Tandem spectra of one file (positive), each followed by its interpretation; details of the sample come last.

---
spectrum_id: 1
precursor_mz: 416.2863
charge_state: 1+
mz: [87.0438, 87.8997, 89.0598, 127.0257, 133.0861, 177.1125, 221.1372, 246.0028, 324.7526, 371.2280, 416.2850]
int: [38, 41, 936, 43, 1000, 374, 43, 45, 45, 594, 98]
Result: No formula scored well. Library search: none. Retention time: 116 s.

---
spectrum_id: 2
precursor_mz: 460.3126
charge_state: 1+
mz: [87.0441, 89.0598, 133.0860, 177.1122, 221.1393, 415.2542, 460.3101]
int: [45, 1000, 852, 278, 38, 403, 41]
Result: No formula scored well. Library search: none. Retention time: 123 s.

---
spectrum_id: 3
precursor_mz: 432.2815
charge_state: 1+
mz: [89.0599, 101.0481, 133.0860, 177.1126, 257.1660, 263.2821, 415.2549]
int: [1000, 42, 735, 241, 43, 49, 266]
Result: No formula scored well. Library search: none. Retention time: 124 s.

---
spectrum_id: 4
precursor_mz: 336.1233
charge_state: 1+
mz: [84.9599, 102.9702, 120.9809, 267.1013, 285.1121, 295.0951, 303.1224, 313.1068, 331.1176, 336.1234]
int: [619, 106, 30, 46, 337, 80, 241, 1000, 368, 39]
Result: Probably not a sample metabolite as such: calcium adduct ion, CaC14H22N3O4+. Retention time: 129 s.

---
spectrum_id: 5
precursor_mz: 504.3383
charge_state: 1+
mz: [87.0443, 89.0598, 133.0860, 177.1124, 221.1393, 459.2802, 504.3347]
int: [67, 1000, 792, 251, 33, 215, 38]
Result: No formula scored well. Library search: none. Retention time: 130 s.

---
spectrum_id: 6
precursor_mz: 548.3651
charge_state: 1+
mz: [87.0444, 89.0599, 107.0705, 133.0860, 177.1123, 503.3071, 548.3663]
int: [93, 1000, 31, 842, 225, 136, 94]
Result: No formula scored well. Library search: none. Retention time: 136 s.

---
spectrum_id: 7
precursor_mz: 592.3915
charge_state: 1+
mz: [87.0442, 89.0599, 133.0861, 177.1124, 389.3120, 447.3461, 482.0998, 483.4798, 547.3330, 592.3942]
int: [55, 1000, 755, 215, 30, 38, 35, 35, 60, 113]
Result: No formula scored well. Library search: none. Retention time: 141 s.

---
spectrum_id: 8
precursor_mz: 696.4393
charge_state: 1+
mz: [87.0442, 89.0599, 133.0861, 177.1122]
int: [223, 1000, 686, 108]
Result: No formula scored well. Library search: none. Retention time: 153 s.

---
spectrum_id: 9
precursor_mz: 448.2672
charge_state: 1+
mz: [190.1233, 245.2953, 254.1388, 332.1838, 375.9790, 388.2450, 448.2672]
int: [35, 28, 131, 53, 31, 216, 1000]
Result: No formula scored well. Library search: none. Retention time: 324 s.

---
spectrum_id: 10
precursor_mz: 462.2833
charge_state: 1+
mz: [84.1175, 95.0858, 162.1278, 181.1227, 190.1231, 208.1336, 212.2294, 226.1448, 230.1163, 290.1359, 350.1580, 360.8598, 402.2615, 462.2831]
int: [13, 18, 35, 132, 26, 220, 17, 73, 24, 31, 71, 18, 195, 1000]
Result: No formula scored well. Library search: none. Retention time: 328 s.

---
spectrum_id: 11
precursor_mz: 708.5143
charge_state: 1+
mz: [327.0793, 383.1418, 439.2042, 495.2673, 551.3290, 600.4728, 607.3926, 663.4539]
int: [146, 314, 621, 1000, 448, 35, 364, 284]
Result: No formula scored well. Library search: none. Retention time: 331 s.

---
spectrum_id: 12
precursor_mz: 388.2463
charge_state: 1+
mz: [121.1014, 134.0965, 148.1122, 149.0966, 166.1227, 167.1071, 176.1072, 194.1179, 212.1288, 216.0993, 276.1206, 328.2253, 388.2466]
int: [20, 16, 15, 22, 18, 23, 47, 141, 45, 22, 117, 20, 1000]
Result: No formula scored well. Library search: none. Retention time: 332 s.

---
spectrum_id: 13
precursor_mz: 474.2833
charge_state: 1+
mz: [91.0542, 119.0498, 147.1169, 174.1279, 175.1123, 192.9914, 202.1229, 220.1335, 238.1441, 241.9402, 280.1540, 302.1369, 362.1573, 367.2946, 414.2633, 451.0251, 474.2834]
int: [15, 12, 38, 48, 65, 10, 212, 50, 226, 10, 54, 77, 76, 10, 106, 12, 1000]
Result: No formula scored well. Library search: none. Retention time: 332 s.

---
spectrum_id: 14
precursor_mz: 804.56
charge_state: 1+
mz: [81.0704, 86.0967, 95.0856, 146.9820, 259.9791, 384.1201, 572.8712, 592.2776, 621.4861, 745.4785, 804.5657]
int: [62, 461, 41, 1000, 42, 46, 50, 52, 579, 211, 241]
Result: No formula scored well. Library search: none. Retention time: 333 s.

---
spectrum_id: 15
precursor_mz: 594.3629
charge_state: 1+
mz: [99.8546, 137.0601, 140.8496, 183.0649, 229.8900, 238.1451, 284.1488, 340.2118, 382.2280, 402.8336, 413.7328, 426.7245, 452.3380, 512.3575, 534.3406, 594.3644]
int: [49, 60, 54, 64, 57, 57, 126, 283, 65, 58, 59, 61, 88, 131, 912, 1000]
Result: No formula scored well. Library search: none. Retention time: 334 s.

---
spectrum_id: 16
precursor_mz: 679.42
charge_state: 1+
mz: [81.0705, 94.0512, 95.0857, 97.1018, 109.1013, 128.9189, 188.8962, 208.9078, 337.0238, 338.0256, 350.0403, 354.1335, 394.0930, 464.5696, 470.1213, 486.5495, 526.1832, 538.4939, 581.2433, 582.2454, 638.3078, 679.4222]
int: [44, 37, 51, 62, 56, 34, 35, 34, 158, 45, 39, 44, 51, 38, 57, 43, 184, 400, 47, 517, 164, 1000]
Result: No formula scored well. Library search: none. Retention time: 336 s.

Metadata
Organism or sample type: Bacillus subtilis
Mass spectrometer: Q Exactive
Medium: LB
Material: cell-free supernatant
Dataset: Bacilus subtilis fungus interaction II
Repository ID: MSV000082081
